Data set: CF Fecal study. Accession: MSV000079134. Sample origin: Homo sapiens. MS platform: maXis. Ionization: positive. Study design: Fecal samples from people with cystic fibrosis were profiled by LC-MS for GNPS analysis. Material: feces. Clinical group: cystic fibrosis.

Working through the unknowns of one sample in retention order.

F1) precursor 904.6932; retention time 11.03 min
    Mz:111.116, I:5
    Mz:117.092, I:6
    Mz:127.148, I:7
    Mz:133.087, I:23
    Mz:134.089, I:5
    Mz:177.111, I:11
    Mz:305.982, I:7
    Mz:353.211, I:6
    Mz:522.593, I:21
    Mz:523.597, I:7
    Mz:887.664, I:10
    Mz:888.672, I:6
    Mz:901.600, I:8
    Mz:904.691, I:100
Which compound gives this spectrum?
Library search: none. No formula scored well. Precursor loses NH3 to 887.664. Small ions: 127.148 C9H19+, 117.092 C6H13O2+, 111.116 C8H15+.

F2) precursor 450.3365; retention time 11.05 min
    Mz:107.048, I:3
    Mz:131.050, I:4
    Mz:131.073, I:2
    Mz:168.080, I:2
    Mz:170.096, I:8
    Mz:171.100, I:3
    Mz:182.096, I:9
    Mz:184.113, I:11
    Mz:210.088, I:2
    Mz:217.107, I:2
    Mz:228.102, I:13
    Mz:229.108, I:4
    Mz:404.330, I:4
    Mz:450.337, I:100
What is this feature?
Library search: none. No formula scored well. Precursor loses CH2O2 to 404.330. Small ions: 170.096 C12H12N+.

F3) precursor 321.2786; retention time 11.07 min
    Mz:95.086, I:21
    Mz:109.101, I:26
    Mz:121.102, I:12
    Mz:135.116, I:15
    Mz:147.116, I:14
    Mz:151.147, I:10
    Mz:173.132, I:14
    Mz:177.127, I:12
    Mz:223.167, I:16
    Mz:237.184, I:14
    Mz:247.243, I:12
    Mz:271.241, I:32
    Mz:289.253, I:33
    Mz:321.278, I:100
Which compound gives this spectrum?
Likely formula C21H36O2 ([M+H]+, ion C21H37O2+).
Fragment ions: m/z 321.278 precursor; m/z 289.253 C20H33O+ (CH4O lost); m/z 271.241 C20H31+ (CH6O2 lost); m/z 247.243 C18H31+ (C3H6O2 lost); m/z 237.184 C15H25O2+ (C6H12 lost); m/z 177.127 C12H17O+; m/z 173.132 C13H17+; m/z 151.147 C11H19+; m/z 147.116 C11H15+; m/z 135.116 C10H15+; m/z 121.102 C9H13+; m/z 109.101 C8H13+; m/z 95.086 C7H11+
